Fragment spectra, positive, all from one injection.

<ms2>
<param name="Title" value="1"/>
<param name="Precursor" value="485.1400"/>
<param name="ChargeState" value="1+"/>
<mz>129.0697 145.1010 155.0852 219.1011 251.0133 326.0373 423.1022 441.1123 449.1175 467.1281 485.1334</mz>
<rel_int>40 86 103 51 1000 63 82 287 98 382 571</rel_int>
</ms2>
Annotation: Precursor loses H2O to 467.1281. Candidate ion formulas, none certain: C20H25N2O12+, score 0.80. The first would be C20H24N2O12 as [M+H]+. If C20H25N2O12+: fragment formulas: 467.1281 C20H23N2O11+, 449.1175 C20H21N2O10+, 441.1123 C18H21N2O11+, 423.1022 C18H19N2O10+, 219.1011 C13H15O3+, 155.0852 C12H11+, 145.1010 C11H13+, 129.0697 C10H9+. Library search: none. Elutes at 313 s.

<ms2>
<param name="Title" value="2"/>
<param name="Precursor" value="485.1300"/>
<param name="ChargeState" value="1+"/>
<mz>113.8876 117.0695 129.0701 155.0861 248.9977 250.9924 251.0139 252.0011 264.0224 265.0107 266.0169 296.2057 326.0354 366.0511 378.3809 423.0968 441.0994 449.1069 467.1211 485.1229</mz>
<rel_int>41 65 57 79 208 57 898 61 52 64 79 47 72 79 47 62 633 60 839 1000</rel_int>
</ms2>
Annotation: Precursor loses H2O to 467.1211. Low-mass fragments fit 155.0861 C12H11+, 129.0701 C10H9+, 117.0695 C9H9+. No formula scored well. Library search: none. Elutes at 314 s.

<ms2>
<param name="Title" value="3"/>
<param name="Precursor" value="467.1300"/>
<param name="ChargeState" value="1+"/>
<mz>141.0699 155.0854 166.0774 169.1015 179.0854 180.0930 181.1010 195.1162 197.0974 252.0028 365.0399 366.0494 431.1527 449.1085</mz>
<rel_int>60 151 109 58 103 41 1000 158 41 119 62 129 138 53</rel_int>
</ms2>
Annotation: Precursor loses HCl to 431.1527. Low-mass fragments fit 169.1015 C13H13+, 155.0854 C12H11+, 141.0699 C11H9+. No formula scored well. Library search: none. Elutes at 314 s.

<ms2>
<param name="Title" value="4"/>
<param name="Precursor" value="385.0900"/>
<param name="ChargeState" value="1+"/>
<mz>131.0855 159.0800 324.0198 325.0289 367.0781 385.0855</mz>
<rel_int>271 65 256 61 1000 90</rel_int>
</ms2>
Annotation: Precursor loses H2O to 367.0781. Low-mass fragments fit 131.0855 C10H11+. Candidate ion formulas, none certain: C19H14N4NaO4+, score 0.09. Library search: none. Elutes at 318 s.

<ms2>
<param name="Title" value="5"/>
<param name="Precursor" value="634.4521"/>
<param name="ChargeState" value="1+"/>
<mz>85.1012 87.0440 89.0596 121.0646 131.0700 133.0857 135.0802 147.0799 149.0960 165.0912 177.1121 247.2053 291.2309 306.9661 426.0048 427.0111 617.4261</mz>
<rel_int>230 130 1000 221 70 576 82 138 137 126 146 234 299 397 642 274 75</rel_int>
<assignment>"C6H13+ (*CCCCCC)" "C4H7O2+" "C4H9O2+ (*CCOCCO)" "C8H9O+" "C6H11O3+" "C6H13O3+ (*CCOCCOCCO)" "C9H11O+" "C10H11O+" "C10H13O+" "C10H13O2+" "C8H17O4+ (*CCOCCOCCOCCO)" "C17H27O+ (*CCOc1ccc(CCCCCCCCC)cc1)" "C19H31O2+ (*CCOCCOc1ccc(CCCCCCCCC)cc1)" "" "" "" "C33H61O10+"</assignment>
</ms2>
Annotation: [M+NH4]+ of C33H60O10, probably Nonoxynol-9, CCCCCCCCCc1ccc(OCCOCCOCCOCCOCCOCCOCCOCCOCCO)cc1. Confidence 0.77. Elutes at 322 s.
Possible structures for C33H60O10 [M+NH4]+ (probability): Nonoxynol-9, CCCCCCCCCc1ccc(OCCOCCOCCOCCOCCOCCOCCOCCOCCO)cc1: 0.77 | CCC(C)CCC(CC)c1ccc(OCCOCCOCCOCCOCCOCCOCCOCCOCCO)cc1: 0.07 | CCCCCCCCCc1ccccc1OCCOCCOCCOCCOCCOCCOCCOCCOCCO: 0.06 | CCC(C)CC(C)(CC)c1ccc(OCCOCCOCCOCCOCCOCCOCCOCCOCCO)cc1: 0.03 | none of these: 0.07

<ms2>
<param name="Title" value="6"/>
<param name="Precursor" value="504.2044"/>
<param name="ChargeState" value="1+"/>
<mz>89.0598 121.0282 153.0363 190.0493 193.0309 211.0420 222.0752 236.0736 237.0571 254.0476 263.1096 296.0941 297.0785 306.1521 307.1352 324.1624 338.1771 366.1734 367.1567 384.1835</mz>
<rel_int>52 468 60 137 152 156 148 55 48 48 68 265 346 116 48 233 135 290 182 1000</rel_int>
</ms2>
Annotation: Candidate ion formulas, none certain: C26H34NO7S+, score 0.63. If C26H34NO7S+: assigned ions: 384.1835 C19H30NO5S+, 367.1567 C19H27O5S+, 366.1734 C19H28NO4S+, 338.1771 C18H28NO3S+, 324.1624 C17H26NO3S+, 307.1352 C17H23O3S+, 306.1521 C17H24NO2S+, 297.0785 C14H17O5S+, 296.0941 C14H18NO4S+, 263.1096 C15H19O2S+, 254.0476 C11H12NO4S+, 236.0736 C12H14NO2S+, 222.0752 C11H12NO4+, 211.0420 C10H11O3S+, 193.0309 C10H9O2S+, 190.0493 C10H8NO3+, 153.0363 C8H9OS+, 121.0282 C7H5O2+. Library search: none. Elutes at 323 s.

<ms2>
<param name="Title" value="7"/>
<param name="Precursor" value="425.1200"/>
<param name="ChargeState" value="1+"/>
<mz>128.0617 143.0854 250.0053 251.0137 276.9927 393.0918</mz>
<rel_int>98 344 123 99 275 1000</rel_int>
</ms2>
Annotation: Low-mass fragments fit 143.0854 C11H11+. Candidate ion formulas, none certain: C24H19F2O5+, score 0.15. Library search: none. Elutes at 325 s.

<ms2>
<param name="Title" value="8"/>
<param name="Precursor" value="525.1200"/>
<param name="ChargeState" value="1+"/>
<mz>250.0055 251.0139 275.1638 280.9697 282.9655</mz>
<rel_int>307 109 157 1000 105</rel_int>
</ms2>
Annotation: Candidate ion formulas, none certain: C19H29N2O11S2+, score 0.12. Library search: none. Elutes at 327 s.

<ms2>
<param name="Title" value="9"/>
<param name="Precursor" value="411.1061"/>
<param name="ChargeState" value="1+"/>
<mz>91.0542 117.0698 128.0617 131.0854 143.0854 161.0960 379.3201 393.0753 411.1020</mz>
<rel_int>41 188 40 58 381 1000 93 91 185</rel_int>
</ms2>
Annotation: Low-mass fragments fit 143.0854 C11H11+, 131.0854 C10H11+, 117.0698 C9H9+. Candidate ion formulas, none certain: C20H19ClF3N2O2+, score 0.22. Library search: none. Elutes at 328 s.

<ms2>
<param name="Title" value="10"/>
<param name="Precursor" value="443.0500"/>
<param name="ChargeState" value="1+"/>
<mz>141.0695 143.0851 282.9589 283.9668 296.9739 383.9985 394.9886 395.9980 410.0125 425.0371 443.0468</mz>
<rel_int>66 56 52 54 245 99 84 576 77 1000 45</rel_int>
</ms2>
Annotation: Low-mass fragments fit 143.0851 C11H11+, 141.0695 C11H9+. No formula scored well. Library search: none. Elutes at 331 s.

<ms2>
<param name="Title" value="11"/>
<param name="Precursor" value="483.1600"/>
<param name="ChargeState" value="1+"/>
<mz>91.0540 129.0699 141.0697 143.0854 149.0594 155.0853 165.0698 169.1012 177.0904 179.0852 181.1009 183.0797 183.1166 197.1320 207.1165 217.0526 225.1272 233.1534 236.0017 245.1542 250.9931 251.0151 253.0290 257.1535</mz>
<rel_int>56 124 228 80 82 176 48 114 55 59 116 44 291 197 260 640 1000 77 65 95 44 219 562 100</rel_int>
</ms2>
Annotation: Low-mass fragments fit 169.1012 C13H13+, 155.0853 C12H11+, 143.0854 C11H11+, 141.0697 C11H9+, 129.0699 C10H9+, 91.0540 C7H7+. Candidate ion formulas, none certain: C21H27N2O11+, score 0.42. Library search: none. Elutes at 332 s.

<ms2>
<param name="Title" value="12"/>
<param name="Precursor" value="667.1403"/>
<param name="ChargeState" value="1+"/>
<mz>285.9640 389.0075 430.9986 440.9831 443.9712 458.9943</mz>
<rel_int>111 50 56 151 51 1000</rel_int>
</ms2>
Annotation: Candidate ion formulas, none certain: C29H32O16P+, score 0.50. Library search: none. Elutes at 335 s.

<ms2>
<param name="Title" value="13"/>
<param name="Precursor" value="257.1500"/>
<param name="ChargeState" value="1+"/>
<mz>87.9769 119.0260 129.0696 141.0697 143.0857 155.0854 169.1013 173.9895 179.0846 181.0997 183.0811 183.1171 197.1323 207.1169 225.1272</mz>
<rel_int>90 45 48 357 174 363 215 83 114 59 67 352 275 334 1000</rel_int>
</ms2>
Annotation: No formula scored well. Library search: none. Elutes at 336 s.

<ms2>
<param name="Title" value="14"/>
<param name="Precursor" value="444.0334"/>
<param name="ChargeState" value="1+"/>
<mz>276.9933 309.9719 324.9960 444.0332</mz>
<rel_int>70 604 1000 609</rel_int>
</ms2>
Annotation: No formula scored well. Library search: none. Elutes at 338 s.

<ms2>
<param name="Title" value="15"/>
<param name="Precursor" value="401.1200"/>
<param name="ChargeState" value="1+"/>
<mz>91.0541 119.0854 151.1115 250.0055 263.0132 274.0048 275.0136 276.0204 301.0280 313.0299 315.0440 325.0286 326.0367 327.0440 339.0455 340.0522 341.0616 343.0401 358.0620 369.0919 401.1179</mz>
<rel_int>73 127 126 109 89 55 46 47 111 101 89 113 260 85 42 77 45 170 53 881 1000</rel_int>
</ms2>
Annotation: Low-mass fragments fit 119.0854 C9H11+, 91.0541 C7H7+. Candidate ion formulas, none certain: C25H18FO4+, score 0.11. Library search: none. Elutes at 338 s.

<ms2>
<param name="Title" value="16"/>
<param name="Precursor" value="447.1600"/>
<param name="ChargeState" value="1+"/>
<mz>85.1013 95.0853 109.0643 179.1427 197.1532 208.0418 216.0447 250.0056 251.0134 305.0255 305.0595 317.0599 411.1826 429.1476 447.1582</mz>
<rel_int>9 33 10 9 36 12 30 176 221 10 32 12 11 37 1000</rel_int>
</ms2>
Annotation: Candidate ion formulas, none certain: C24H29Cl2N2O2+, score 0.62; C16H28N2NaO11+, score 0.27. The first would be C24H28Cl2N2O2 as [M+H]+. If C24H29Cl2N2O2+: assigned ions: 429.1476 C24H27Cl2N2O+, 411.1826 C24H28ClN2O2+, 317.0599 C17H15Cl2N2+, 305.0595 C16H15Cl2N2+, 305.0255 C15H11Cl2N2O+, 251.0134 C12H9Cl2N2+, 197.1532 C12H21O2+, 179.1427 C12H19O+, 109.0643 C7H9O+, 95.0853 C7H11+, 85.1013 C6H13+. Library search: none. Elutes at 340 s.

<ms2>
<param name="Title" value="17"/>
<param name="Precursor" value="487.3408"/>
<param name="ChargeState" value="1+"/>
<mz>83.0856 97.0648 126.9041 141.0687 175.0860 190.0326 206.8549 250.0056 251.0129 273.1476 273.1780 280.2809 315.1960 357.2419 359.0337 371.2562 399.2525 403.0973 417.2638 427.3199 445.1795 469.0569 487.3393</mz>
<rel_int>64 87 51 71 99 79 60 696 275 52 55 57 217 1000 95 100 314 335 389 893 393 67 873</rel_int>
<assignment>"C6H11+" "C6H9O+" "" "" "" "" "" "" "" "C17H21O3+" "" "" "C20H27O3+" "C23H33O3+" "" "C24H35O3+" "C25H35O4+" "" "C25H37O5+" "C28H43O3+" "" "" "C30H47O5+ (precursor)"</assignment>
</ms2>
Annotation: Ion formula probably C30H47O5+. Confidence 0.81. Elutes at 341 s.

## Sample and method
Source: Pseudomonas
MS platform: Q Exactive
Sample metadata: fraction: 10
Project: Fractions Pseudomonas
Accession: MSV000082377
